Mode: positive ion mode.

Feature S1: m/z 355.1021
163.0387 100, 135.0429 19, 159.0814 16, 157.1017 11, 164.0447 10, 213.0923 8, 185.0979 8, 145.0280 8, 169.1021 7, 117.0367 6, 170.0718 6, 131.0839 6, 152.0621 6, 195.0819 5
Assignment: Ion formula probably C16H19O9+. Class: Cinnamic acids and derivatives. Estimated probability 0.71. RT 2.1 min.
Structure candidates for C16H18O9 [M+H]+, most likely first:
- Chlorogenic Acid, O=C(C=Cc1ccc(O)c(O)c1)OC1CC(O)(C(=O)O)CC(O)C1O: 0.19
- none of these: 0.81
Peak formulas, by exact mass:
- 169.1021 C13H13+
- 163.0387 C9H7O3+
- 159.0814 C11H11O+
- 157.1017 C12H13+
- 145.0280 C9H5O2+

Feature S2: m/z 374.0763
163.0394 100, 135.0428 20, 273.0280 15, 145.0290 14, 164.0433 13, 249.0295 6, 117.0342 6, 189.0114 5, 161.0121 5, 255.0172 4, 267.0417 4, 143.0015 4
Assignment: No formula scored well. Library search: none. RT 2.2 min.

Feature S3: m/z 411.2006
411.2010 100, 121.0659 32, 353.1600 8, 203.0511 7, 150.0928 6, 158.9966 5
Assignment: Ion formula probably C19H32NaO8+. This scan alone may not settle the call. RT 3.2 min.

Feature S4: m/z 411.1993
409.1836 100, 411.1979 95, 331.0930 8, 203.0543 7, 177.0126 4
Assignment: Ion formula probably C19H32NaO8+. This ion alone may not settle the call. RT 3.3 min.

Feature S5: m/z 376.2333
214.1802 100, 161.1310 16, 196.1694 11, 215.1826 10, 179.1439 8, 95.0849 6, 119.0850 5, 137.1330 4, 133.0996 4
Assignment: C18H34NO7+; most likely C18H33NO7 as [M+H]+. No structure assigned. Estimated probability 0.78. RT 3.7 min.
Peak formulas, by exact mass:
- 214.1802 C12H24NO2+
- 196.1694 C12H22NO+
- 179.1439 C12H19O+
- 137.1330 C10H17+
- 119.0850 C9H11+
- 95.0849 C7H11+

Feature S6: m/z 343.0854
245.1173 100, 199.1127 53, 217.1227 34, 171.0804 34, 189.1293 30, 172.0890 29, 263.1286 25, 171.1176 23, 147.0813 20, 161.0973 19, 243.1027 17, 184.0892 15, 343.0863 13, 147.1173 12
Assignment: Ion formula probably C15H19O7S+. Estimated probability 0.58. RT 3.8 min.
Peak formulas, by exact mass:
- 343.0863 C15H19O7S+ (precursor)
- 263.1286 C15H19O4+ loss of SO3
- 245.1173 C15H17O3+ loss of H2O4S
- 243.1027 C15H15O3+ loss of H4O4S
- 217.1227 C14H17O2+
- 199.1127 C14H15O+
- 184.0892 C13H12O+•
- 172.0890 C12H12O+•
- 171.1176 C13H15+
- 171.0804 C12H11O+
- 147.1173 C11H15+
- 147.0813 C10H11O+

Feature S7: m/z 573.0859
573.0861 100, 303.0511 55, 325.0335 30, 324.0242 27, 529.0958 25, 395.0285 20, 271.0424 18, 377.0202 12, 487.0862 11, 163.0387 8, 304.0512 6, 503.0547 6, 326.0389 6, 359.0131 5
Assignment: [M+Na]+ of C24H22O15; probably Quercetin 3-O-malonylglucoside, O=C(O)CC(=O)OCC1OC(Oc2c(-c3ccc(O)c(O)c3)oc3cc(O)cc(O)c3c2=O)C(O)C(O)C1O or a near isomer. Class: Flavonoids. Estimated probability 0.87. RT 4.0 min.
Peak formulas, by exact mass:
- 573.0861 C24H22NaO15+ (precursor)
- 529.0958 C23H22NaO13+ loss of CO2
- 325.0335 C17H9O7+
- 324.0242 C15H9NaO7+•
- 303.0511 C15H11O7+
- 271.0424 C9H12NaO8+
- 163.0387 C9H7O3+

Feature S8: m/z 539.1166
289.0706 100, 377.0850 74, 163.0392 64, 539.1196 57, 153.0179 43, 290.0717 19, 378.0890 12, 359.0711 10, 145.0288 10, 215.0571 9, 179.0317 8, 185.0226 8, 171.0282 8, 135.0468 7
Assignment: No formula scored well. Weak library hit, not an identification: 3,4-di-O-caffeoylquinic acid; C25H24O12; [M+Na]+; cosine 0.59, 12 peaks. RT 4.0 min.

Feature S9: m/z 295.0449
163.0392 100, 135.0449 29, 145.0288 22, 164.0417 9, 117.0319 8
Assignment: Ion formula C13H11O8+; adduct and structure open. Class: Cinnamic acids and derivatives. Estimated probability 1.00. RT 4.3 min.
Structure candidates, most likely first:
- caftaric acid, O=C(C=Cc1ccc(O)c(O)c1)OC(C(=O)O)C(O)C(=O)O as [M+H-H2O]+: 0.30
- O=C(O)C=C(OC(=O)C=Cc1ccc(O)c(O)c1)C(=O)O as [M+H]+ (in silico): 0.08
- none of these: 0.62
Peak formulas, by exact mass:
- 163.0392 C9H7O3+
- 145.0288 C9H5O2+
- 135.0449 C8H7O2+

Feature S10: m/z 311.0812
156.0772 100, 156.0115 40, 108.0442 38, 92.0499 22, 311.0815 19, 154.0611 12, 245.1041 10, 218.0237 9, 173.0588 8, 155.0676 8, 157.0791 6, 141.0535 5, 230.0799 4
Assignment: [M+H]+ of C12H14N4O4S, probably Sulfadimethoxine, COc1cc(NS(=O)(=O)c2ccc(N)cc2)nc(OC)n1. Class: Benzene and substituted derivatives. Estimated probability 0.79. RT 4.4 min.
Structure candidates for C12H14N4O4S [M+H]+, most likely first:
- Sulfadimethoxine, COc1cc(NS(=O)(=O)c2ccc(N)cc2)nc(OC)n1: 0.79
- sulphamoprine, COc1cc(OC)nc(NS(=O)(=O)c2ccc(N)cc2)n1: 0.09
- Sulfadoxine, COc1ncnc(NS(=O)(=O)c2ccc(N)cc2)c1OC: 0.05
- none of these: 0.07
Peak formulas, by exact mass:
- 311.0815 C12H15N4O4S+ (precursor)
- 245.1041 C12H13N4O2+ loss of H2O2S
- 218.0237 C6H8N3O4S+ loss of C6H7N
- 156.0772 C6H10N3O2+
- 156.0115 C6H6NO2S+
- 154.0611 C6H8N3O2+
- 108.0442 C6H6NO+
- 92.0499 C6H6N+

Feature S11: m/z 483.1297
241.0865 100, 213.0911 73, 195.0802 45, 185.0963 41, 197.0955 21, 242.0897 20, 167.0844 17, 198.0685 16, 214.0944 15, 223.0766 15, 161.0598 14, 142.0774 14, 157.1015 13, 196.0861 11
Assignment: [M+H]+ of C25H22O10; probably lactucopicrin, C=C1C(=O)OC2C3C(COC(=O)C(=O)O)=CC(=O)C3=C(C)CC(OC(=O)Cc3ccc(O)cc3)C12 or a near isomer. Estimated probability 0.80. RT 4.6 min.
Structure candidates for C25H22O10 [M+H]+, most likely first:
- lactucopicrin, C=C1C(=O)OC2C3C(COC(=O)C(=O)O)=CC(=O)C3=C(C)CC(OC(=O)Cc3ccc(O)cc3)C12: 0.48
- none of these: 0.52
Peak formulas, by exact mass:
- 241.0865 C15H13O3+
- 213.0911 C14H13O2+
- 198.0685 C13H10O2+•
- 197.0955 C14H13O+
- 195.0802 C14H11O+
- 185.0963 C13H13O+
- 161.0598 C10H9O2+
- 157.1015 C12H13+
- 142.0774 C11H10+•

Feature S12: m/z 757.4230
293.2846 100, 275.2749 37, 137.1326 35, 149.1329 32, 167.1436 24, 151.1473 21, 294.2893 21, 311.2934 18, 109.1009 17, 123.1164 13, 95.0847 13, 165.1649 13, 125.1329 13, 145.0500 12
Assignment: Low-mass fragments fit 167.1436 C11H19O+, 149.1329 C11H17+, 145.0500 C6H9O4+, 137.1326 C10H17+, 125.1329 C9H17+, 123.1164 C9H15+, 109.1009 C8H13+. No formula scored well. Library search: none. RT 4.6 min.

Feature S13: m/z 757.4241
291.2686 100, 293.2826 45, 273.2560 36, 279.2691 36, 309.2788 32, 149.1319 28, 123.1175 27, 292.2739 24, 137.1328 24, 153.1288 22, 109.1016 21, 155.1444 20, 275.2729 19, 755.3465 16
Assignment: Low-mass fragments fit 137.1328 C10H17+, 109.1016 C8H13+. No formula scored well. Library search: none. RT 4.7 min.

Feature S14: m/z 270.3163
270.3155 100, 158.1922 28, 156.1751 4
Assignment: Ion formula C18H40N+; adduct and structure open. This scan alone may not settle the call. RT 6.7 min.

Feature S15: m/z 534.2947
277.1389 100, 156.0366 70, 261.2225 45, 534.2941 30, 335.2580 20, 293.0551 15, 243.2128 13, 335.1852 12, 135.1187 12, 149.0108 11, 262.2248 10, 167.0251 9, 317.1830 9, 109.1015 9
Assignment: Low-mass fragments fit 109.1015 C8H13+. No formula scored well. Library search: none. RT 6.8 min.

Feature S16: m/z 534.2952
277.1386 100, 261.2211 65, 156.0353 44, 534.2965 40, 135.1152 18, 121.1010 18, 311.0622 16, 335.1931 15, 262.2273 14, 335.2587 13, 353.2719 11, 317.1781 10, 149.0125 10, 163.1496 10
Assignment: Low-mass fragments fit 121.1010 C9H13+. No formula scored well. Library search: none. RT 6.9 min.

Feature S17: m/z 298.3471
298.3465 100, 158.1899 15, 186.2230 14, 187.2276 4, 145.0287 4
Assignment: Ion formula C20H44N+; adduct and structure open. RT 7.3 min.

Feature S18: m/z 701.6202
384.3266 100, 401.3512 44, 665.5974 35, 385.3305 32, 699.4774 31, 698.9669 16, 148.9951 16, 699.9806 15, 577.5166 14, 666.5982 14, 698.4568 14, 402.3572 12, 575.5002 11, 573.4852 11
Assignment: Ion formula probably C44H81N2O4+. This scan alone may not settle the call. RT 9.6 min.

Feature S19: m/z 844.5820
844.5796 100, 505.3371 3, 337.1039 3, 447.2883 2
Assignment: Ion formula probably C47H84NNaO8P+. Class: Glycerophospholipids. This ion alone may not settle the call. Estimated probability 0.86. RT 10.6 min.

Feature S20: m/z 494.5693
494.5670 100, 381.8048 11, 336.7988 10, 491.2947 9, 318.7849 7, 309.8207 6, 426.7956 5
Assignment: Likely inorganic or metal-containing ion. Estimated probability 0.80. RT 11.7 min.

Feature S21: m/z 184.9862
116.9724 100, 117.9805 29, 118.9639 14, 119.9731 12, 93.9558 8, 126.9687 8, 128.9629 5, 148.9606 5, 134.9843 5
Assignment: Likely inorganic or metal-containing ion. Estimated probability 0.80. RT 11.8 min.

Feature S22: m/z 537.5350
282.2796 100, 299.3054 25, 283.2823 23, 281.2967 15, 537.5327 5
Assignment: Tentatively N-[2-(hexadecanoylamino)ethyl]hexadecanamide, CCCCCCCCCCCCCCCC(=O)NCCNC(=O)CCCCCCCCCCCCCCC or a related isomer (C34H68N2O2, [M+H]+). This scan alone may not settle the call. Estimated probability 0.56. RT 12.0 min.
Structure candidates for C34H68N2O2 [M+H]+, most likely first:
- N-[2-(hexadecanoylamino)ethyl]hexadecanamide, CCCCCCCCCCCCCCCC(=O)NCCNC(=O)CCCCCCCCCCCCCCC: 0.56
- none of these: 0.44
Peak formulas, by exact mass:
- 537.5327 C34H69N2O2+ (precursor)
- 299.3054 C18H39N2O+
- 282.2796 C18H36NO+

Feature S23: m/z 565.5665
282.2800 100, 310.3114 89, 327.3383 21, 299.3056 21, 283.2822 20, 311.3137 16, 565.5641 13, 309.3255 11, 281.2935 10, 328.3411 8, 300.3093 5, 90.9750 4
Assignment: Tentatively N-[2-(hexadecanoylamino)ethyl]octadecanamide, CCCCCCCCCCCCCCCCCC(=O)NCCNC(=O)CCCCCCCCCCCCCCC or a related isomer (C36H72N2O2, [M+H]+). Class: Fatty Acyls. Estimated probability 0.63. RT 13.1 min.
Structure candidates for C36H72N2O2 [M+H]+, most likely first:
- N-[2-(hexadecanoylamino)ethyl]octadecanamide, CCCCCCCCCCCCCCCCCC(=O)NCCNC(=O)CCCCCCCCCCCCCCC: 0.63
- none of these: 0.37
Peak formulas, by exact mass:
- 565.5641 C36H73N2O2+ (precursor)
- 327.3383 C20H43N2O+
- 310.3114 C20H40NO+
- 309.3255 C20H41N2+
- 299.3056 C18H39N2O+
- 282.2800 C18H36NO+

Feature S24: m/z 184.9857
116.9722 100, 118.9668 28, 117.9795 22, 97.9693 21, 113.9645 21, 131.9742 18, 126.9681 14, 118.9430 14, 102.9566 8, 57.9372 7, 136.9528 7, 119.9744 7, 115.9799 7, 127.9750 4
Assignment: Likely inorganic or metal-containing ion. Estimated probability 0.80. RT 13.2 min.

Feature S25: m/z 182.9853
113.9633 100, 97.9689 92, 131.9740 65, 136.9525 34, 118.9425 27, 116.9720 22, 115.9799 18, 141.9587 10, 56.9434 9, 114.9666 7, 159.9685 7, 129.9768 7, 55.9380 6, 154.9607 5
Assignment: Likely inorganic or metal-containing ion. Estimated probability 0.80. RT 13.4 min.

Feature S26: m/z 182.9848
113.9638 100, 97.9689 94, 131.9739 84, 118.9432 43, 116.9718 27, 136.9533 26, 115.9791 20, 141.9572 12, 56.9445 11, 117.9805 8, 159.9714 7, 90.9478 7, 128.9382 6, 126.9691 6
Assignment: Likely inorganic or metal-containing ion. Estimated probability 0.80. RT 13.5 min.

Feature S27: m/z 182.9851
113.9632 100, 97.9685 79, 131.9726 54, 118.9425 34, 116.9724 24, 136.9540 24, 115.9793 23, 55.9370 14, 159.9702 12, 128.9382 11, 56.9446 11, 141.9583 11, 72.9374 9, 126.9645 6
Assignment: Likely inorganic or metal-containing ion. Estimated probability 0.80. RT 13.6 min.

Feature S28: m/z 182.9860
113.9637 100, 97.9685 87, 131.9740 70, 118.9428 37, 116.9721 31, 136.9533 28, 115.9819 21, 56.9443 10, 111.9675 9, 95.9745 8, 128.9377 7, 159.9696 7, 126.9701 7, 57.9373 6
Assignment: Likely inorganic or metal-containing ion. Estimated probability 0.80. RT 13.6 min.

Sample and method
Source given for the study: food metagenome
Mass spectrometer: maXis
Sample metadata: material: romaine lettuce; method: dilution 1x
Dataset: GFOP - subsets - Qemistree
